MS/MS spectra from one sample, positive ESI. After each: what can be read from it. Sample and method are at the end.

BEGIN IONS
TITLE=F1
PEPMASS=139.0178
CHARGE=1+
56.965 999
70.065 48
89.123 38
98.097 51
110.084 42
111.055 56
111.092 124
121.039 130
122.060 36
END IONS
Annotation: Reads as inorganic or metal-containing ion. Confidence 0.80. Elutes at 754 s.

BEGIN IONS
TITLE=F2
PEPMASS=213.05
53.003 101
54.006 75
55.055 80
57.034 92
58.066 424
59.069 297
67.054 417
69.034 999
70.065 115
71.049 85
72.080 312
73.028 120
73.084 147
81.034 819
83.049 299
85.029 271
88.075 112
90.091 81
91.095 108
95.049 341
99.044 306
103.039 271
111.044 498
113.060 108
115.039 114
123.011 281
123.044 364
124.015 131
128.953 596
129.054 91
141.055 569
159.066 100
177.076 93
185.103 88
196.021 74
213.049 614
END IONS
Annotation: By mass alone: 141.055 C7H9O3+, 129.054 C6H9O3+, 115.039 C5H7O3+, 113.060 C6H9O2+, 111.044 C6H7O2+, 103.039 C4H7O3+, 99.044 C5H7O2+, 85.029 C4H5O2+, 83.049 C5H7O+, 81.034 C5H5O+, 73.028 C3H5O2+, 71.049 C4H7O+, 70.065 C4H8N+, 69.034 C4H5O+, 57.034 C3H5O+, 55.055 C4H7+. Formula: undetermined. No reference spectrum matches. Elutes at 754 s.

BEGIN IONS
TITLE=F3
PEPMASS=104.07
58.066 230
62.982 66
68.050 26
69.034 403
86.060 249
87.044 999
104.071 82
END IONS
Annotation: By mass alone: 87.044 C4H7O2+, 86.060 C4H8NO+, 58.066 C3H8N+. Formula: undetermined. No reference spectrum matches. Elutes at 755 s.

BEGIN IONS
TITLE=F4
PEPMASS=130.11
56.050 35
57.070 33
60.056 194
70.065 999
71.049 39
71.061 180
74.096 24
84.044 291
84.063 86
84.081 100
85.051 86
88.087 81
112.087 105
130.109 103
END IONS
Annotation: By mass alone: 88.087 C3H10N3+, 84.081 C5H10N+, 71.061 C3H7N2+, 70.065 C4H8N+. Formula: undetermined. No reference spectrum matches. Elutes at 755 s.

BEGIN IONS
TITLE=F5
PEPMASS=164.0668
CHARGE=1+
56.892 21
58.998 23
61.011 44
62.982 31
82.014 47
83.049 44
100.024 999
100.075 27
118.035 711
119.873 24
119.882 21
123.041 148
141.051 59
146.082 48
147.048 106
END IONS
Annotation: Likely magnesium adduct ion: MgC6H10N3O+. This scan alone may not settle the call. Confidence 0.85. Elutes at 755 s.

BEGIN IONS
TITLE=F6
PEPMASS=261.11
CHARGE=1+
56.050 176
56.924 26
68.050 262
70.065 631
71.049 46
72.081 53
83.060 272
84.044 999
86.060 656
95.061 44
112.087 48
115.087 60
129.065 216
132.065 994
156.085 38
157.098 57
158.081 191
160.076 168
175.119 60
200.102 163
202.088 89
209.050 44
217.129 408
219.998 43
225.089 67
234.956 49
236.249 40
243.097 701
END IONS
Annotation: By mass alone: 158.081 C7H12NO3+, 129.065 C5H9N2O2+, 115.087 C5H11N2O+, 86.060 C4H8NO+, 84.044 C4H6NO+, 83.060 C4H7N2+, 72.081 C4H10N+, 70.065 C4H8N+, 68.050 C4H6N+, 56.050 C3H6N+. Formula: undetermined. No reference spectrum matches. Elutes at 756 s.

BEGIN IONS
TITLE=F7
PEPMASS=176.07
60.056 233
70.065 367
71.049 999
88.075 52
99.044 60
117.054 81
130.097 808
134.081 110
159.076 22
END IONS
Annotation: By mass alone: 71.049 C4H7O+, 70.065 C4H8N+. Formula: undetermined. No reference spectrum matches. Elutes at 756 s.

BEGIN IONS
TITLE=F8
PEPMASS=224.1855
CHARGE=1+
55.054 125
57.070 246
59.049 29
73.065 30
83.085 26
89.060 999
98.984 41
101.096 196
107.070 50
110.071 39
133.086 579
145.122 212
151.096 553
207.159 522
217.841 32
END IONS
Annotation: Formula: undetermined. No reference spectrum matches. Elutes at 756 s.

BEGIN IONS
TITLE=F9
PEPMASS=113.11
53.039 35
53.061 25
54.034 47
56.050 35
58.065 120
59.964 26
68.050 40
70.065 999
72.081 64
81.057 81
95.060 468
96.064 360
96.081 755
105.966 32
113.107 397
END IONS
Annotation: Formula: undetermined. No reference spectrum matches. Elutes at 757 s.

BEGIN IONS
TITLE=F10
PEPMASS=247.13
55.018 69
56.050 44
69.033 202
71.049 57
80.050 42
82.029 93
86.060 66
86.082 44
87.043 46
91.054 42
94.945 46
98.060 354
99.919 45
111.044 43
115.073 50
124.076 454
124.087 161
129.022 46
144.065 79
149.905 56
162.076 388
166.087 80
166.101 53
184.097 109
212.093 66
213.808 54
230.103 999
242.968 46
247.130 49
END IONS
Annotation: By mass alone: 162.076 C6H12NO4+, 144.065 C6H10NO3+, 124.087 C6H10N3+, 98.060 C5H8NO+, 86.060 C4H8NO+, 82.029 C4H4NO+, 71.049 C4H7O+, 69.033 C4H5O+, 55.018 C3H3O+. Formula: undetermined. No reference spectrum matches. Elutes at 757 s.

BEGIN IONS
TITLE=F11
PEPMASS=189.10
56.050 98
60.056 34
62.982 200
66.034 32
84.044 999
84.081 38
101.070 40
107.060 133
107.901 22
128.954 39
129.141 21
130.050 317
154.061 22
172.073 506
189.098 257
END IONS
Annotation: By mass alone: 130.050 C5H8NO3+, 107.060 C6H7N2+, 84.044 C4H6NO+, 56.050 C3H6N+. Formula: undetermined. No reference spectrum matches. Elutes at 757 s.

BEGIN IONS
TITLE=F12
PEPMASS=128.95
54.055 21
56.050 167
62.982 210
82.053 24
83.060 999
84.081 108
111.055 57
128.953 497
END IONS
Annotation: Formula: undetermined. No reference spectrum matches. Elutes at 758 s.

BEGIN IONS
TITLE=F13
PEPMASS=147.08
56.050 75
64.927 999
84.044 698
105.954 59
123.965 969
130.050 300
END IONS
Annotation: Formula: undetermined. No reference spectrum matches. Elutes at 758 s.

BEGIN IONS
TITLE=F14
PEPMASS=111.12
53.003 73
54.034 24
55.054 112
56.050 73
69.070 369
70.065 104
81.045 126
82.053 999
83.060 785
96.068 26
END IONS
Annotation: Formula: undetermined. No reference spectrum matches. Elutes at 758 s.

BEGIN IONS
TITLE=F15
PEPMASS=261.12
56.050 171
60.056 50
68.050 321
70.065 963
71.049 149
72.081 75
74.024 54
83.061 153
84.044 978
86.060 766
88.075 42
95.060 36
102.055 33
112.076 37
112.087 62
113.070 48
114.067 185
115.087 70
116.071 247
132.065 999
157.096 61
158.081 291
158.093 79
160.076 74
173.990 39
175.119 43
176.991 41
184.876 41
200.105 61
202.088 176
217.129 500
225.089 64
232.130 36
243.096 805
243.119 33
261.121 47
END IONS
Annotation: By mass alone: 158.093 C6H12N3O2+, 158.081 C7H12NO3+, 116.071 C5H10NO2+, 115.087 C5H11N2O+, 112.087 C5H10N3+, 86.060 C4H8NO+, 84.044 C4H6NO+, 83.061 C4H7N2+, 74.024 C2H4NO2+, 72.081 C4H10N+, 71.049 C4H7O+, 70.065 C4H8N+, 68.050 C4H6N+, 56.050 C3H6N+. Formula: undetermined. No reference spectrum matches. Elutes at 759 s.

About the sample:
Organism: Homo sapiens
MS platform: Q Exactive
Extract: chloroform/methanol/water (1:3:1)
Method: pHILIC, Q Exactive, positive mode MS/MS
Material: urine
Clinical group: resistant hypertension patients
Smoking: NonSmoker
Data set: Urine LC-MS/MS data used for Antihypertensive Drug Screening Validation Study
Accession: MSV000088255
